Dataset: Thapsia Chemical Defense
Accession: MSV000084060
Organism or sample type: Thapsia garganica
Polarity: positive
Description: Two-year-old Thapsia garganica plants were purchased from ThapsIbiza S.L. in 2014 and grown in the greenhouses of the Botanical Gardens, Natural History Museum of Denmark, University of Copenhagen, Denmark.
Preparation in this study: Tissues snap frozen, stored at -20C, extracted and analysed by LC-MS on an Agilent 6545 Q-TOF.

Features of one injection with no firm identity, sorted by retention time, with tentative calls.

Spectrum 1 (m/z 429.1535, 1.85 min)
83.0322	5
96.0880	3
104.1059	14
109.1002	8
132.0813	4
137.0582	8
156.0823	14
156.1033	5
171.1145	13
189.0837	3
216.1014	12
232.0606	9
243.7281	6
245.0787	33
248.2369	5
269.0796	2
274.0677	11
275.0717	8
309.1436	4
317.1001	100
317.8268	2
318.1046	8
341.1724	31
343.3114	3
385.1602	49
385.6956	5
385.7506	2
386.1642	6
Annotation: Best ion formula, uncertain: C21H26NaO8+. This scan alone may not settle the call. (p = 0.74).
Peak formulas, by exact mass: 385.1602 = C20H26NaO6+ loss of CO2 | 274.0677 = C11H14O8+• | 137.0582 = C6H10NaO2+ | 109.1002 = C8H13+

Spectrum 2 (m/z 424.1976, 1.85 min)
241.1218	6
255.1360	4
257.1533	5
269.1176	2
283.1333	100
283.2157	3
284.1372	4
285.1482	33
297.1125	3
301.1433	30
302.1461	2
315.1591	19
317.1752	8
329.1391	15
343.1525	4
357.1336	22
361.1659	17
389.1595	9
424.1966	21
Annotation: Reads as metal adduct ion. (p = 0.78)

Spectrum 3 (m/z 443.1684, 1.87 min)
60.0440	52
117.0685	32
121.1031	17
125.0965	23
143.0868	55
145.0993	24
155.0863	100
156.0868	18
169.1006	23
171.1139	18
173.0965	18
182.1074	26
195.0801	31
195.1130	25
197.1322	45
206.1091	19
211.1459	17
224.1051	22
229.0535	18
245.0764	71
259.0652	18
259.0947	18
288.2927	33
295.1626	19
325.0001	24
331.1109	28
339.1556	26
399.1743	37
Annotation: Best ion formula, uncertain: C22H28NaO8+. This scan alone may not settle the call. (p = 0.74).
Peak formulas, by exact mass: 399.1743 = C21H28NaO6+ loss of CO2 | 339.1556 = C19H24NaO4+ | 245.0764 = C12H14NaO4+ | 224.1051 = C12H16O4+• | 206.1091 = C16H14+• | 197.1322 = C15H17+ | 195.0801 = C14H11O+ | 173.0965 = C12H13O+ | 169.1006 = C13H13+ | 155.0863 = C12H11+ | 125.0965 = C8H13O+ | 117.0685 = C9H9+

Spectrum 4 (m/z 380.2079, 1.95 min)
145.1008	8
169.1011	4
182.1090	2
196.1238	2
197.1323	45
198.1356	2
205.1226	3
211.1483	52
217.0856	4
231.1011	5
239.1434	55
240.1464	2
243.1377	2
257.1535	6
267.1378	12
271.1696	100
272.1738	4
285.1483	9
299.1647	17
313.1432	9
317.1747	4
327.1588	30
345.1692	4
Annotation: Likely formula C20H26O6 ([M+NH4]+, ion C20H30NO6+). (p = 0.78).
Peak formulas, by exact mass: 345.1692 = C20H25O5+ loss of H2O + NH3 | 327.1588 = C20H23O4+ loss of 2 H2O + NH3 | 317.1747 = C19H25O4+ loss of CH5NO2 | 313.1432 = C19H21O4+ loss of CH9NO2 | 299.1647 = C19H23O3+ loss of CH7NO3 | 285.1483 = C18H21O3+ loss of C2H9NO3 | 271.1696 = C18H23O2+ | 267.1378 = C18H19O2+ | 257.1535 = C17H21O2+ | 239.1434 = C17H19O+ | 231.1011 = C14H15O3+ | 217.0856 = C13H13O3+ | 211.1483 = C16H19+ | 197.1323 = C15H17+ | 145.1008 = C11H13+

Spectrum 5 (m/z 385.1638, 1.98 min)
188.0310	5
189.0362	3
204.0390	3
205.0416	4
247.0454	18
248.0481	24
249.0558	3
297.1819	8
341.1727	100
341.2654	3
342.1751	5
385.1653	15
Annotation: Best ion formula, uncertain: C20H26NaO6+. This scan alone may not settle the call. (p = 0.68).
Peak formulas, by exact mass: 385.1653 = C20H26NaO6+ precursor | 341.1727 = C19H26NaO4+ loss of CO2 | 297.1819 = C18H26NaO2+ loss of C2O4

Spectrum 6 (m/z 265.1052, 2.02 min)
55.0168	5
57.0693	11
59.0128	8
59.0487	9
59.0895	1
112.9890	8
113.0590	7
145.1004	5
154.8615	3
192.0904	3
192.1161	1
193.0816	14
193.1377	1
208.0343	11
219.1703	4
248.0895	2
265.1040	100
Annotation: Best ion formula, uncertain: C12H18NaO5+. (p = 0.65).
Peak formulas, by exact mass: 265.1040 = C12H18NaO5+ precursor | 208.0343 = C8H9NaO5+• | 145.1004 = C11H13+ | 113.0590 = C6H9O2+ | 59.0487 = C3H7O+ | 59.0128 = C2H3O2+ | 57.0693 = C4H9+ | 55.0168 = C3H3O+

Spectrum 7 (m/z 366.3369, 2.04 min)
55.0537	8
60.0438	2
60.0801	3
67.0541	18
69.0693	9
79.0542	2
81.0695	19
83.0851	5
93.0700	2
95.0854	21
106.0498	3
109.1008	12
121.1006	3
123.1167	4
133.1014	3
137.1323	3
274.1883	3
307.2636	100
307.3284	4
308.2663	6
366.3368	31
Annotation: A weak lead: FA 18:2 ester of choline, C23H44NO2, [M]+. (p = 0.64).
Peak formulas, by exact mass: 366.3368 = C23H44NO2+ precursor | 307.2636 = C20H35O2+ loss of C3H9N | 123.1167 = C9H15+ | 109.1008 = C8H13+ | 95.0854 = C7H11+ | 83.0851 = C6H11+ | 81.0695 = C6H9+ | 69.0693 = C5H9+ | 67.0541 = C5H7+ | 55.0537 = C4H7+

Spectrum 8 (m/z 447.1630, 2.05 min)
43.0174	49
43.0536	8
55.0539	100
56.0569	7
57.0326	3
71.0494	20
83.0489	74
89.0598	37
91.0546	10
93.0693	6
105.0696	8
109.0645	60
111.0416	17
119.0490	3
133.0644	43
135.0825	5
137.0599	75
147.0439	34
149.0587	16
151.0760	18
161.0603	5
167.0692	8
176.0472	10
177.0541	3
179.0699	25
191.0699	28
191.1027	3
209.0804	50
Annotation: Likely formula C21H28O9 ([M+Na]+, ion C21H28NaO9+). (p = 0.78).
Peak formulas, by exact mass: 209.0804 = C11H13O4+ | 191.0699 = C11H11O3+ | 179.0699 = C10H11O3+ | 167.0692 = C9H11O3+ | 161.0603 = C10H9O2+ | 151.0760 = C9H11O2+ | 149.0587 = C9H9O2+ | 147.0439 = C9H7O2+ | 137.0599 = C8H9O2+ | 133.0644 = C9H9O+ | 111.0416 = C4H8NaO2+ | 109.0645 = C7H9O+ | 105.0696 = C8H9+ | 93.0693 = C7H9+ | 91.0546 = C7H7+ | 89.0598 = C4H9O2+ | 83.0489 = C5H7O+ | 71.0494 = C4H7O+ | 55.0539 = C4H7+ | 43.0536 = C3H7+ | 43.0174 = C2H3O+

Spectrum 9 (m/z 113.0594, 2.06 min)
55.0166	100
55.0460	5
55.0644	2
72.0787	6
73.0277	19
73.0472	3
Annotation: Ion formula C6H9O2+; adduct and structure open. This scan alone may not settle the call. (p = 0.91).
Peak formulas, by exact mass: 73.0277 = C3H5O2+ loss of C3H4 | 55.0166 = C3H3O+ loss of C3H6O

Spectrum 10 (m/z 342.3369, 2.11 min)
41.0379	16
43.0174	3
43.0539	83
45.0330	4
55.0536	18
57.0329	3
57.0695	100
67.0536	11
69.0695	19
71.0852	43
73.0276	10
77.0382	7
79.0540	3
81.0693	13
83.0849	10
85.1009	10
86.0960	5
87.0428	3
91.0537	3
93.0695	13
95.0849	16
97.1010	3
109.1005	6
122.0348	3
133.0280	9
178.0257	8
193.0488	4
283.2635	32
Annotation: Tentatively hexadecanoylcholine, CCCCCCCCCCCCCCCC(=O)OCC[N+](C)(C)C or a related isomer (C21H44NO2, [M]+). (p = 0.56).
Chance of each structure for C21H44NO2 [M]+: hexadecanoylcholine, CCCCCCCCCCCCCCCC(=O)OCC[N+](C)(C)C: 56% | not listed: 44%
Peak formulas, by exact mass: 283.2635 = C18H35O2+ loss of C3H9N | 109.1005 = C8H13+ | 95.0849 = C7H11+ | 93.0695 = C7H9+ | 86.0960 = C5H12N+ | 85.1009 = C6H13+ | 83.0849 = C6H11+ | 81.0693 = C6H9+ | 77.0382 = C6H5+ | 73.0276 = C3H5O2+ | 71.0852 = C5H11+ | 69.0695 = C5H9+ | 67.0536 = C5H7+ | 57.0695 = C4H9+ | 55.0536 = C4H7+ | 45.0330 = C2H5O+ | 43.0539 = C3H7+ | 41.0379 = C3H5+

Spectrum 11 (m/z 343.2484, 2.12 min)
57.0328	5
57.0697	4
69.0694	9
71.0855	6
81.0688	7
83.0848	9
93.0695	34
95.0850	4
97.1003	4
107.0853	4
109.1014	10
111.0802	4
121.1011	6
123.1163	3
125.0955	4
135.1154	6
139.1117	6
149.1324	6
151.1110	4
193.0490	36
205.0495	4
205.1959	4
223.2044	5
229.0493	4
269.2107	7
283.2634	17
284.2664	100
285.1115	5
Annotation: Best ion formula, uncertain: C19H35O5+. This scan alone may not settle the call. Some main peaks are unassigned, so the spectrum may be mixed.

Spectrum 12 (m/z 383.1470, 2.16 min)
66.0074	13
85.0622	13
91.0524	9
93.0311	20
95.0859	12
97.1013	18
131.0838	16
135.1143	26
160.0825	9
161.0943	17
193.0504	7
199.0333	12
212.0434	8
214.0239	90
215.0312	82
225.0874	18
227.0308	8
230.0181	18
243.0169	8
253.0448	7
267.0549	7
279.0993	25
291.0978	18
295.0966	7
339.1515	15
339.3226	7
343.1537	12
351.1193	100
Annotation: Best ion formula, uncertain: C20H24NaO6+. (p = 0.56).
Peak formulas, by exact mass: 351.1193 = C19H20NaO5+ loss of CH4O | 343.1537 = C20H23O5+ loss of HNaO | 295.0966 = C18H15O4+ loss of C2H9NaO2 | 291.0978 = C17H16NaO3+ loss of C3H8O3 | 253.0448 = C13H10NaO4+ | 230.0181 = C10H7NaO5+• | 227.0308 = C11H8NaO4+ | 225.0874 = C13H14NaO2+ | 215.0312 = C10H8NaO4+ | 214.0239 = C10H7NaO4+• | 193.0504 = C10H9O4+ | 161.0943 = C9H14NaO+ | 97.1013 = C7H13+ | 95.0859 = C7H11+ | 93.0311 = C4H6NaO+

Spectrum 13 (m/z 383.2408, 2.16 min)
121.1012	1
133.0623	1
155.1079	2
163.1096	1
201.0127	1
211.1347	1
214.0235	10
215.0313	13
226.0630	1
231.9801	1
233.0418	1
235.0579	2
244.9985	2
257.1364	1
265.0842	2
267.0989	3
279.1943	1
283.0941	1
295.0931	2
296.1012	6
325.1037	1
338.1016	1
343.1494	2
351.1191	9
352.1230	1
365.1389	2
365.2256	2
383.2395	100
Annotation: Best ion formula, uncertain: C19H36NaO6+. Another ion of the same compound would help confirm this.

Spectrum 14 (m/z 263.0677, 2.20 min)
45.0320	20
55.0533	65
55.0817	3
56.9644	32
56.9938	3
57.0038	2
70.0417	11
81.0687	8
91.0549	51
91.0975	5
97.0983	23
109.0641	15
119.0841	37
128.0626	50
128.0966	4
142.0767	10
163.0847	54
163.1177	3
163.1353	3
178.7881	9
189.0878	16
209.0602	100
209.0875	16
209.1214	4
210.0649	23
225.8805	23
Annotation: Best ion formula, uncertain: C15H12NaO3+. This scan alone may not settle the call. (p = 0.74).
Peak formulas, by exact mass: 209.0602 = C14H9O2+ loss of CH3NaO | 142.0767 = C11H10+• | 128.0626 = C10H8+• | 109.0641 = C7H9O+ | 91.0549 = C7H7+ | 55.0533 = C4H7+

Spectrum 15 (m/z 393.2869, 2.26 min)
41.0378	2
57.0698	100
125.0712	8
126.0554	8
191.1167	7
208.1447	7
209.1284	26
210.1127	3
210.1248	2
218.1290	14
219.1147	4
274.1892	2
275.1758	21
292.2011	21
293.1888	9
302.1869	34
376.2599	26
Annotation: [M+NH4]+ of C21H33N3O3, probably CC(C)(C)C(=O)Nc1cc(NC(=O)C(C)(C)C)cc(NC(=O)C(C)(C)C)c1. (p = 0.71).
Chance of each structure for C21H33N3O3 [M+NH4]+: CC(C)(C)C(=O)Nc1cc(NC(=O)C(C)(C)C)cc(NC(=O)C(C)(C)C)c1: 71% | CC(C)(C)C(=O)Nc1cccc(NC(=O)C(C)(C)C)c1NC(=O)C(C)(C)C: 4% | not listed: 25%
Peak formulas, by exact mass: 376.2599 = C21H34N3O3+ loss of NH3 | 302.1869 = C19H26O3+• | 292.2011 = C16H26N3O2+ (piece *Nc1cc(NC(=O)C(C)(C)C)cc(NC(=O)C(C)(C)C)c1) | 275.1758 = C16H23N2O2+ (piece *c1cc(NC(=O)C(C)(C)C)cc(NC(=O)C(C)(C)C)c1) | 218.1290 = C12H16N3O+ | 209.1284 = C11H17N2O2+ | 208.1447 = C11H18N3O+ | 191.1167 = C11H15N2O+ | 126.0554 = C6H8NO2+ | 125.0712 = C6H9N2O+ | 57.0698 = C4H9+ (piece *C(C)(C)C)

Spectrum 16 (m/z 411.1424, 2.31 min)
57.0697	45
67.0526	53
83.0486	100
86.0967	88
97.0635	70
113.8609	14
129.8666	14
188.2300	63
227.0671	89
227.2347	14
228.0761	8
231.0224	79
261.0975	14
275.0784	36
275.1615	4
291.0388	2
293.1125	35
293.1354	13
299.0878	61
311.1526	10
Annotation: Fragments with one fitting formula: 86.0967 C5H12N+, 57.0697 C4H9+.

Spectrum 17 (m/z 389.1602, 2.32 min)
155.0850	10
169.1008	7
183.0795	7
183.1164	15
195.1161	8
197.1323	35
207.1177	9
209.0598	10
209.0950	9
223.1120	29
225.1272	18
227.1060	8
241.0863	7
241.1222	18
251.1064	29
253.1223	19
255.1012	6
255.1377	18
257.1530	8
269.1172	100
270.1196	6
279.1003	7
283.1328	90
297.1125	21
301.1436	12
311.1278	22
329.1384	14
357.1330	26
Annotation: Probably not a sample metabolite as such: calcium adduct ion, CaC18H27N3O4+. (p = 0.80)

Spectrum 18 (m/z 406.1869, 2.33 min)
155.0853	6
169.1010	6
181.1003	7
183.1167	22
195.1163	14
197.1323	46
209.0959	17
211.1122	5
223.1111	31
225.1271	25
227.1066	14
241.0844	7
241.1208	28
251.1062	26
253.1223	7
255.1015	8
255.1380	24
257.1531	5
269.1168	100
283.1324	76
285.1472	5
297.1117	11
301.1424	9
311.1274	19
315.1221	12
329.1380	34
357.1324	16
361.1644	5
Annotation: Probably not a sample metabolite as such: calcium adduct ion, CaC17H34O8+. (p = 0.86)

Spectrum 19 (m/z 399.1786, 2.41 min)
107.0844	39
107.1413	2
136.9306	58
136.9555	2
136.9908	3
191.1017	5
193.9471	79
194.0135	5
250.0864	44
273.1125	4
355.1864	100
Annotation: Best ion formula, uncertain: C21H28NaO6+. Some main peaks are unassigned, so the spectrum may be mixed.
